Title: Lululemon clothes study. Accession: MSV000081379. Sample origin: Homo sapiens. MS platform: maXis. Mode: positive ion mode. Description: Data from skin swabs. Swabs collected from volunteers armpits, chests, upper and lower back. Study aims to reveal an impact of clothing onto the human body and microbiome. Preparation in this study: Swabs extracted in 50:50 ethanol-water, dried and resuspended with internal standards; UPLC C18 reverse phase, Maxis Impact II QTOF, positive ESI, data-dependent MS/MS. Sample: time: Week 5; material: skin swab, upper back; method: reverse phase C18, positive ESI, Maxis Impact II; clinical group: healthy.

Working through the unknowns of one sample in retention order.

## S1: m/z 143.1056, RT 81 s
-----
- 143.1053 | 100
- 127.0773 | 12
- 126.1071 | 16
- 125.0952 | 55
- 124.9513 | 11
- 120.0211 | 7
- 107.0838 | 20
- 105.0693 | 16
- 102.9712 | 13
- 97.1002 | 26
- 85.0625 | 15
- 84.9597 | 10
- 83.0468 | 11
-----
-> Losses from the precursor: H2O to 125.0952, 2 H2O to 107.0838, CH2O2 to 97.1002. C8H15O2+; most likely C8H14O2 as [M+H]+. No structure assigned.
Chance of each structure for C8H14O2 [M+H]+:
CCCC1CCCC(=O)O1: 0.20
2-hydroxy-2,5,5-trimethylcyclopentan-1-one, CC1(C)CCC(C)(O)C1=O: 0.04
gamma-Octanolactone, CCCCC1CCC(=O)O1: 0.03
3,6-Octanedione, CCC(=O)CCC(=O)CC: 0.03
not listed: 0.70

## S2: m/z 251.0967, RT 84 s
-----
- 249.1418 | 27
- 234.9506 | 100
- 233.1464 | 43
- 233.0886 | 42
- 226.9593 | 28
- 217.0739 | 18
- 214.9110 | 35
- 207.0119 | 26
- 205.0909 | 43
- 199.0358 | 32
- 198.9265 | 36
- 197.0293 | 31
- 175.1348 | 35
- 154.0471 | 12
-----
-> Losses from the precursor: H2O to 233.0886, CH2O2 to 205.0909. Ion formula C10H16N2NaO4+; adduct and structure open. This ion alone may not settle the call. Some main peaks are unassigned, so the spectrum may be mixed.

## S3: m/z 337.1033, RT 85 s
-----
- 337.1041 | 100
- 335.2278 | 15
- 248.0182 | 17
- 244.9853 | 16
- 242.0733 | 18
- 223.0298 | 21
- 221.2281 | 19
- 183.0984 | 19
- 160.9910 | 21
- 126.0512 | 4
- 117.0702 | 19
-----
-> Ion formula C18H18NaO5+; adduct and structure open. This ion alone may not settle the call.

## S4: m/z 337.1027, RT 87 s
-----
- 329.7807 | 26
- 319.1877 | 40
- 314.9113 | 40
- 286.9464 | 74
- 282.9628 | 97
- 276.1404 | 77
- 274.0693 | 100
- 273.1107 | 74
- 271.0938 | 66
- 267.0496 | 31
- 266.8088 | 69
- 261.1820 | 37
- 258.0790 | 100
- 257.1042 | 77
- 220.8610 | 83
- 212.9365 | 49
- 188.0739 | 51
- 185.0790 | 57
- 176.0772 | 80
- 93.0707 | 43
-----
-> Ion formula C18H18NaO5+; adduct and structure open. This ion alone may not settle the call.

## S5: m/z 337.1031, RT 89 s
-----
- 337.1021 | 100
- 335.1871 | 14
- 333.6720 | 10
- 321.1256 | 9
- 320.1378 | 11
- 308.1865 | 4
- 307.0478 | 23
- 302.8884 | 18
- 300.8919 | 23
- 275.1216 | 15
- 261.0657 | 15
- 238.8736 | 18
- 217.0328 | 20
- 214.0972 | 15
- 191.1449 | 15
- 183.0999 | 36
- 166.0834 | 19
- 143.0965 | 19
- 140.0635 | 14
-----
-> Ion formula C18H18NaO5+; adduct and structure open. This ion alone may not settle the call.

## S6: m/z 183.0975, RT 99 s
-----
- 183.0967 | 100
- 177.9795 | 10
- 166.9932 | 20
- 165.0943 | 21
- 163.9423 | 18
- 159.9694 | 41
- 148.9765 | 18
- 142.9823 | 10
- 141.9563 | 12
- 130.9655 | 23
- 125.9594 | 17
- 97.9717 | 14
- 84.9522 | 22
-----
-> Ion formula probably C6H11N6O+. This scan alone may not settle the call. Some main peaks are unassigned, so the spectrum may be mixed.

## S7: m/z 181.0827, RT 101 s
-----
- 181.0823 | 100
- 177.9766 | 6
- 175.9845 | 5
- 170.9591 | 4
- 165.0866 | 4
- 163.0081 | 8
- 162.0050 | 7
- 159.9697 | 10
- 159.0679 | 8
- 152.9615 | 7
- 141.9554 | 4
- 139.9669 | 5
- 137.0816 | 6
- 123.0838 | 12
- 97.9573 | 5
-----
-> Ion formula C8H14NaO3+; adduct and structure open. This ion alone may not settle the call.

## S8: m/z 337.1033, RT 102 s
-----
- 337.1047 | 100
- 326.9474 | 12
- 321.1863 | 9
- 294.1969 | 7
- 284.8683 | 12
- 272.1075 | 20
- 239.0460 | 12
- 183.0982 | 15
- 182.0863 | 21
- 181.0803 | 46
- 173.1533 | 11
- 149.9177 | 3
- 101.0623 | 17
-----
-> Ion formula probably C18H18NaO5+. This ion alone may not settle the call.

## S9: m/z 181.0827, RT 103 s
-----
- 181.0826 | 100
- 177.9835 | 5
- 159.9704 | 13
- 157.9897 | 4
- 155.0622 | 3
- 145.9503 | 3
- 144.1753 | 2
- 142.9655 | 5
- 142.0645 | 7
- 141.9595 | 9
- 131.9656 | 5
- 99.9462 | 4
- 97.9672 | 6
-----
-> Likely inorganic or metal-containing ion. This scan alone may not settle the call.

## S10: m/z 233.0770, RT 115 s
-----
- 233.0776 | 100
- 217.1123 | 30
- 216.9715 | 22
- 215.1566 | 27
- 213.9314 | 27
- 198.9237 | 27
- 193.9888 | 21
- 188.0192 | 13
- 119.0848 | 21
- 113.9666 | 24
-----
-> Ion formula probably C11H14NaO4+. This ion alone may not settle the call. Some main peaks are unassigned, so the spectrum may be mixed.

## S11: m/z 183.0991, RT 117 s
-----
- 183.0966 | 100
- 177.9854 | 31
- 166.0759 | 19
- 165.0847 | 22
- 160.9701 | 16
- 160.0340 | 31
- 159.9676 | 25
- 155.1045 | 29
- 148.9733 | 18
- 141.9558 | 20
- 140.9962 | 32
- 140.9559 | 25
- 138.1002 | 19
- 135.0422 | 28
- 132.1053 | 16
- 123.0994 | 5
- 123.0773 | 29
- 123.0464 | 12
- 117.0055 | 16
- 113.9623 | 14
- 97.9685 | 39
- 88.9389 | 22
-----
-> Losses from the precursor: CO to 155.1045, C2H4O2 to 123.0773.

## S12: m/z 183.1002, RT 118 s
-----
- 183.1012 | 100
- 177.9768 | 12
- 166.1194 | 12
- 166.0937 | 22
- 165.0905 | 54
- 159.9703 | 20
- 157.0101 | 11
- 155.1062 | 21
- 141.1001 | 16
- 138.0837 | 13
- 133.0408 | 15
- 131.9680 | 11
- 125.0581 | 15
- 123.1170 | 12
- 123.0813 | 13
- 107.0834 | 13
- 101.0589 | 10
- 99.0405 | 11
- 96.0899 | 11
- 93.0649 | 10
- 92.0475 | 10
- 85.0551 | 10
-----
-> Losses from the precursor: H2O to 165.0905, CO to 155.1062. Ion formula probably C10H15O3+.

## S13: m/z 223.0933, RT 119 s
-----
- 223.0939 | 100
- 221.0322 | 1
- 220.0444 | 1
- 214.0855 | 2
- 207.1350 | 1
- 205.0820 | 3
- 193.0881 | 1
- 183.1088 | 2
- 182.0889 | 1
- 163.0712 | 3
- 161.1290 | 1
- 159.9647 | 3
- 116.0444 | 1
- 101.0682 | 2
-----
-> Losses from the precursor: H2O to 205.0820, C2H4O2 to 163.0712. Ion formula probably C10H16NaO4+. This scan alone may not settle the call.

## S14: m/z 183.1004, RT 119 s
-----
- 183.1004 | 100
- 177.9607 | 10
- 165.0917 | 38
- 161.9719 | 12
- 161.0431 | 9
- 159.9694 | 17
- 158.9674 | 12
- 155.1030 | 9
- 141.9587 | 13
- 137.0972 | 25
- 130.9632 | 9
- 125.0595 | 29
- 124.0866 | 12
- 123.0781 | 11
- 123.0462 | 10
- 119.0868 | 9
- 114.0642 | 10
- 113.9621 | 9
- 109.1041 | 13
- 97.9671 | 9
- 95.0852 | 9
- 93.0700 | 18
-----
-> Losses from the precursor: C2H4O2 to 123.0781. Assigned ions: 165.0917 C10H13O2+, 125.0595 C7H9O2+. Ion formula probably C10H15O3+.

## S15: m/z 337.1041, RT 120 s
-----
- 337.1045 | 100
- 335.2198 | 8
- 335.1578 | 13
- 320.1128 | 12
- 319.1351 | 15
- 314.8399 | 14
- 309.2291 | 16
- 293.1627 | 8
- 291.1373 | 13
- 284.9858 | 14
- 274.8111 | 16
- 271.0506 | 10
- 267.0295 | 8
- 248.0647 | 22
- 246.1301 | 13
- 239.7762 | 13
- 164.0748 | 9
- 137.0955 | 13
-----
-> Ion formula C18H18NaO5+; adduct and structure open. This ion alone may not settle the call.

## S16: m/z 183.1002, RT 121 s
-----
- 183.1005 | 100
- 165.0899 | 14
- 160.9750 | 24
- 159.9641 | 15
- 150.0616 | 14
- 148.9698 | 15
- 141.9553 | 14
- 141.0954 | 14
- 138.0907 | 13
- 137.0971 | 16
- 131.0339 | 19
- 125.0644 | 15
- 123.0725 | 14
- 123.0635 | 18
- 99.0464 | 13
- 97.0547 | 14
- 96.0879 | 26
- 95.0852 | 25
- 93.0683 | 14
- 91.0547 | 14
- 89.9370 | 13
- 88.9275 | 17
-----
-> Losses from the precursor: H2O to 165.0899. Ion formula C10H15O3+; adduct and structure open. This scan alone may not settle the call. Some main peaks are unassigned, so the spectrum may be mixed.

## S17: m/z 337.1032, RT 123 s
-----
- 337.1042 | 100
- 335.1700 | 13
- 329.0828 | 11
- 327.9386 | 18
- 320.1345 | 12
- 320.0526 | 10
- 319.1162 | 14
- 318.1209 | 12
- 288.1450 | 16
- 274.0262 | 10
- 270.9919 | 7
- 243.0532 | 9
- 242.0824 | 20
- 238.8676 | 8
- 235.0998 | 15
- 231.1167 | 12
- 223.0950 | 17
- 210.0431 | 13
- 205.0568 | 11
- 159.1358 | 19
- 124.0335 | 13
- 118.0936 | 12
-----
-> Ion formula C18H18NaO5+; adduct and structure open. This ion alone may not settle the call.

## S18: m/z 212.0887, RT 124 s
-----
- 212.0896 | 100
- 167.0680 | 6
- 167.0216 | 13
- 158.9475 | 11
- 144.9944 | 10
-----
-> Losses from the precursor: CH3NO to 167.0680. Ion formula C8H15NNaO4+; adduct and structure open. This ion alone may not settle the call.

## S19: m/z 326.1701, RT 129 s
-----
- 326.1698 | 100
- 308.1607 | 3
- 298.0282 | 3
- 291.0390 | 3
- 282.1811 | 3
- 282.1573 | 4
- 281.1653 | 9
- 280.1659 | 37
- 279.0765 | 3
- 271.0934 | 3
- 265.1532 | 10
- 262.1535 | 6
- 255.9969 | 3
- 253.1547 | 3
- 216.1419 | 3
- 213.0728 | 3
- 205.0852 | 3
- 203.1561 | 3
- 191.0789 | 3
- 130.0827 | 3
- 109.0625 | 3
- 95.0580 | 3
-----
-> Losses from the precursor: CH2O2 to 280.1659, CH2O2 + H2O to 262.1535. C15H24N3O5+; most likely C15H23N3O5 as [M+H]+. No structure assigned. Likely class: Carboxylic acids and derivatives. This scan alone may not settle the call.
Chance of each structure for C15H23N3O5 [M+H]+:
O=C(O)CCCCCCCC(=O)NC(Cc1cnc[nH]1)C(=O)O (in silico): 0.14
not listed: 0.86

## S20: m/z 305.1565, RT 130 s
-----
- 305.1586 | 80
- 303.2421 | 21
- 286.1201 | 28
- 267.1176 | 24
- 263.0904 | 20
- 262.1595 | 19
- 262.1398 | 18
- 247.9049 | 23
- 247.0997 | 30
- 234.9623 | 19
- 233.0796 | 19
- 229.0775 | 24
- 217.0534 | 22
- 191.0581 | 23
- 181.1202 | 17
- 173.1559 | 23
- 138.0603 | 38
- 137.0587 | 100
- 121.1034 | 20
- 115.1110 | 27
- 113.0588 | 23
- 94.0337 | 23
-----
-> Ion formula probably C12H26NaO7+. This ion alone may not settle the call. Some main peaks are unassigned, so the spectrum may be mixed.

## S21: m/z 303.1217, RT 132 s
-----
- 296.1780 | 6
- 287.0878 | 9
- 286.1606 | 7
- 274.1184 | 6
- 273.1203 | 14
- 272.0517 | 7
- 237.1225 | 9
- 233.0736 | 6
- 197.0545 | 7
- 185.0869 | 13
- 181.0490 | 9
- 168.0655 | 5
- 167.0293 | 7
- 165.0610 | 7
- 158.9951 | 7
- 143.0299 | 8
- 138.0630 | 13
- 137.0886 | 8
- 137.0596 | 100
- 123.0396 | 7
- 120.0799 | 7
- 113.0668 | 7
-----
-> Ion formula probably C17H19O5+. This scan alone may not settle the call.
Chance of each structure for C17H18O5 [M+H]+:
COc1ccc(CCC(=O)c2c(O)cc(C)cc2O)cc1O: 0.11
1,3-bis(4-hydroxy-3-methoxyphenyl)propan-2-one, COc1cc(CC(=O)Cc2ccc(O)c(OC)c2)ccc1O: 0.10
1,3-bis(2-hydroxy-5-methoxyphenyl)propan-2-one, COc1ccc(O)c(CC(=O)Cc2cc(OC)ccc2O)c1: 0.05
1,3-bis(2-hydroxy-4-methoxyphenyl)propan-2-one, COc1ccc(CC(=O)Cc2ccc(OC)cc2O)c(O)c1: 0.03
not listed: 0.71

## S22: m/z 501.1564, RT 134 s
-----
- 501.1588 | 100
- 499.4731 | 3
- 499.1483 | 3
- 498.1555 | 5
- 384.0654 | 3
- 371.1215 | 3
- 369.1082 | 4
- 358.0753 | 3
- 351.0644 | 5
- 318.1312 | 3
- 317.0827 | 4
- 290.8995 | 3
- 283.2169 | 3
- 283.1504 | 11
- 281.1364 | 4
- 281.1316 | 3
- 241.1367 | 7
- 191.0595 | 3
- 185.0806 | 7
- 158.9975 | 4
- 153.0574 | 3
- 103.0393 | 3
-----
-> [M+Na]+ of C20H30O13; a weak lead is Kelampayoside A, COc1cc(OC2OC(COC3OCC(O)(CO)C3O)C(O)C(O)C2O)cc(OC)c1OC or something close to it. This ion alone may not settle the call.
